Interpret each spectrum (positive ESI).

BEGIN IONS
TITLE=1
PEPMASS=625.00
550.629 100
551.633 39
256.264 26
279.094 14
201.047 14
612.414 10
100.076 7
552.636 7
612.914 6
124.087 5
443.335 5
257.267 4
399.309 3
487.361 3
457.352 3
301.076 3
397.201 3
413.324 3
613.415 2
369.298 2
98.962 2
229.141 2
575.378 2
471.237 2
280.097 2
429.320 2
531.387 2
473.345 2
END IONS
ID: Reads as siloxane background ion. A better scan would help confirm this. Observed at 12.5 min.

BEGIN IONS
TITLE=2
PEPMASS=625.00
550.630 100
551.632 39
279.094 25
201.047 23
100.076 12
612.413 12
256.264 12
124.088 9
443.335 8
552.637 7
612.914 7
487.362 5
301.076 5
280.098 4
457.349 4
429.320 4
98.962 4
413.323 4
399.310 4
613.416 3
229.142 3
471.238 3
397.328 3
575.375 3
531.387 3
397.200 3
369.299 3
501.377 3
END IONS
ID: Reads as siloxane background ion. A better scan would help confirm this. Observed at 12.5 min.

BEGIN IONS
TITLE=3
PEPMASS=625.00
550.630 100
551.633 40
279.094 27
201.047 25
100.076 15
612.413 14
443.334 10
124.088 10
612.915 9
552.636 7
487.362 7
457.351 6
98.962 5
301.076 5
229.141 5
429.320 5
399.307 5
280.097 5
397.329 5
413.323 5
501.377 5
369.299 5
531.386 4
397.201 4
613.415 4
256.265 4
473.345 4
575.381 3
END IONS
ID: Reads as siloxane background ion. A better scan would help confirm this. Observed at 12.5 min.

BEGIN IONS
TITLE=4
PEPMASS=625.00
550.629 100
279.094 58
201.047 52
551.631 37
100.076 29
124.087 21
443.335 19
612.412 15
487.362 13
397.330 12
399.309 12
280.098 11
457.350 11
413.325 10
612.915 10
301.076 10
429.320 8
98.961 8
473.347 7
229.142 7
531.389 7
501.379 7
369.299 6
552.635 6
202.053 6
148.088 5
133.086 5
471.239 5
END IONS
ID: Reads as siloxane background ion. A better scan would help confirm this. Observed at 12.5 min.

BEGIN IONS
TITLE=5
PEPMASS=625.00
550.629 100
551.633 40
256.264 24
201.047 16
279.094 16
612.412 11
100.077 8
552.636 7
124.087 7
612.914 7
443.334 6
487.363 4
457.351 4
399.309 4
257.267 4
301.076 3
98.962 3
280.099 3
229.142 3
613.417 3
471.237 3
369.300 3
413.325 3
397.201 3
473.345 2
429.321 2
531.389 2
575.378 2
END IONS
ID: Reads as siloxane background ion. A better scan would help confirm this. Observed at 12.5 min.

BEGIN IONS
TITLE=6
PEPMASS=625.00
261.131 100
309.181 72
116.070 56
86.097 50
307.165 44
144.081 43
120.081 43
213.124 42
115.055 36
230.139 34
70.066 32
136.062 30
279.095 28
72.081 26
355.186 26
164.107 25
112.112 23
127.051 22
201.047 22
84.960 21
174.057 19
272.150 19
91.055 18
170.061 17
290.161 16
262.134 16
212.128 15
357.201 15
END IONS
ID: Reads as inorganic or metal-containing ion. A better scan would help confirm this. Observed at 2.8 min.

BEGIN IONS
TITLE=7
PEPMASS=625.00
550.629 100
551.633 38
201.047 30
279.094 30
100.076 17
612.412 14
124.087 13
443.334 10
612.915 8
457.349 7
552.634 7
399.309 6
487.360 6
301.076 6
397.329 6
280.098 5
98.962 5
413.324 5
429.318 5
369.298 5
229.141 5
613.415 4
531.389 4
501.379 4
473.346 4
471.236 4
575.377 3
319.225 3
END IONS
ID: Reads as siloxane background ion. A better scan would help confirm this. Observed at 12.5 min.

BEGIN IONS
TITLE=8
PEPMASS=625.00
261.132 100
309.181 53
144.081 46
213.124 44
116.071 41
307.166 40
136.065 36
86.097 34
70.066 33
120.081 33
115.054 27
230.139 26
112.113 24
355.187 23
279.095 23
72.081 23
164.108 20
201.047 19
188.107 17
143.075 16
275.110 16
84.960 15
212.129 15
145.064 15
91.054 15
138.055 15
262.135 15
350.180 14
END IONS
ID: Reads as inorganic or metal-containing ion. A better scan would help confirm this. Observed at 2.8 min.

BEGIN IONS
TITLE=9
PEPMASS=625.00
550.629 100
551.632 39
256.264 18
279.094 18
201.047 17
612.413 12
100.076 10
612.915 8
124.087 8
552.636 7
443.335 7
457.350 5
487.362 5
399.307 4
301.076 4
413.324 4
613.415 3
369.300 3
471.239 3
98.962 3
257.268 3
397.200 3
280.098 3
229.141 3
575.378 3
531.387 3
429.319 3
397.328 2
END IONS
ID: Reads as siloxane background ion. A better scan would help confirm this. Observed at 12.5 min.

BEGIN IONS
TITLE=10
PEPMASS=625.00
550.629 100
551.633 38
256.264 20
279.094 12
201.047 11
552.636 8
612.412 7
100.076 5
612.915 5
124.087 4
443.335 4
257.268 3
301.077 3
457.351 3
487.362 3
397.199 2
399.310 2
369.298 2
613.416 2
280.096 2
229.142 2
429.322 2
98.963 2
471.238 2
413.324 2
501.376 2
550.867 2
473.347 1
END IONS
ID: Reads as siloxane background ion. A better scan would help confirm this. Observed at 12.4 min.

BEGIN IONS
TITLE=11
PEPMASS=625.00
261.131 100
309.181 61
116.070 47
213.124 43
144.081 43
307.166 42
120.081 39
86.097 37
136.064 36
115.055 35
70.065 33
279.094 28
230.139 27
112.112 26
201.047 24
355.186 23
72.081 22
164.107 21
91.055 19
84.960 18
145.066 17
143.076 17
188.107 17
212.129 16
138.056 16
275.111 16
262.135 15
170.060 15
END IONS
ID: Reads as inorganic or metal-containing ion. A better scan would help confirm this. Observed at 2.8 min.

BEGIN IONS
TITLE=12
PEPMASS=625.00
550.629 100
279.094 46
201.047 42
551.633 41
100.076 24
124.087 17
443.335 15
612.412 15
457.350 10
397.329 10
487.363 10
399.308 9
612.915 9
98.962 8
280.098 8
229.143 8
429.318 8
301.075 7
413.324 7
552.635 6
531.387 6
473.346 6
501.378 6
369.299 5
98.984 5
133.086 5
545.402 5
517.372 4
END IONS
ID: Reads as siloxane background ion. A better scan would help confirm this. Observed at 12.5 min.

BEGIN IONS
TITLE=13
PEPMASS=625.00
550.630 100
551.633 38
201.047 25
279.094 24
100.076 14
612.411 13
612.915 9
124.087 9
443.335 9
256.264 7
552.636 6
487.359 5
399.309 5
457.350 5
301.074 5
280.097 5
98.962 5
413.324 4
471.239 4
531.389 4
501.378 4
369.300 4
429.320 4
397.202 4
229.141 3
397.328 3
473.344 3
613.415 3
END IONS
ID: Reads as siloxane background ion. A better scan would help confirm this. Observed at 12.5 min.

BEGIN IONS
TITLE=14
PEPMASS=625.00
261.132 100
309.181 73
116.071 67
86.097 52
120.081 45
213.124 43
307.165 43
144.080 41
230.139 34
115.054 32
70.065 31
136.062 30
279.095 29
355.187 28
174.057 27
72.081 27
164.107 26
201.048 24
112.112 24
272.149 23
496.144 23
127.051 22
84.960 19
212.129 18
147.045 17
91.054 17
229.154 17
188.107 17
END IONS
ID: Reads as inorganic or metal-containing ion. A better scan would help confirm this. Observed at 2.8 min.

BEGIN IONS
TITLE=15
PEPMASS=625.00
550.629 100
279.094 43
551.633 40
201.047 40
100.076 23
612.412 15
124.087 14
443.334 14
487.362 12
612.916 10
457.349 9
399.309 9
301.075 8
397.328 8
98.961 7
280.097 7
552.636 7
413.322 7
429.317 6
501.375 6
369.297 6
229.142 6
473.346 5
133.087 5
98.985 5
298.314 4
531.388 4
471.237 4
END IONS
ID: Reads as siloxane background ion. A better scan would help confirm this. Observed at 12.5 min.

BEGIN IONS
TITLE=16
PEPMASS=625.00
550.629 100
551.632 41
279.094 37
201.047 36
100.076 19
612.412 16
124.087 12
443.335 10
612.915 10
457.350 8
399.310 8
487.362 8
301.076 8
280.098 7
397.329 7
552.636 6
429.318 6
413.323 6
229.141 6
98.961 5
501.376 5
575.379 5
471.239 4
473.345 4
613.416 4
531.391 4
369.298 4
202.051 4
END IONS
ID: Reads as siloxane background ion. A better scan would help confirm this. Observed at 12.5 min.

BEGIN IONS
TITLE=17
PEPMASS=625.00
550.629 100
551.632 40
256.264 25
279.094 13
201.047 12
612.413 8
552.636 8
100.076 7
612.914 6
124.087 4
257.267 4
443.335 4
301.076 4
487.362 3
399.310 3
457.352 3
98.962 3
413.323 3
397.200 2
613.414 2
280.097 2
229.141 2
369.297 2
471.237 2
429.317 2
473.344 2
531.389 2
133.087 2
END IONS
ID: Reads as siloxane background ion. A better scan would help confirm this. Observed at 12.4 min.

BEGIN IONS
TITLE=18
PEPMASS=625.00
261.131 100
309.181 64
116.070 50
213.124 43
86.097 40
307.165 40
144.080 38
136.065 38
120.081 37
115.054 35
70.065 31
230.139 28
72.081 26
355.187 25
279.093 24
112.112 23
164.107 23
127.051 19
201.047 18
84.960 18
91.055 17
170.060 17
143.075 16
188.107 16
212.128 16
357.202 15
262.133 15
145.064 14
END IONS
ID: Reads as inorganic or metal-containing ion. A better scan would help confirm this. Observed at 2.8 min.

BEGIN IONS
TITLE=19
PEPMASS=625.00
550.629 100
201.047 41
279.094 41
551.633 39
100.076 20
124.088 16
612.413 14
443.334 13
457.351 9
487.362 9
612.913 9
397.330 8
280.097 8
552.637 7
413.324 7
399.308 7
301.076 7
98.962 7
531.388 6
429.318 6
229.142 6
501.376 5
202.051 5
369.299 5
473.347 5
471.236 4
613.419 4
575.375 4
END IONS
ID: Reads as siloxane background ion. A better scan would help confirm this. Observed at 12.5 min.

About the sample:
Source given for the study: cover crops
This injection: method: UPLC T3 column, positive mode, Q-TOF DIA; setting: hydroponic; material: root exudate
Dataset: CoverCrop RootExudates LCMS/MS DIA
MassIVE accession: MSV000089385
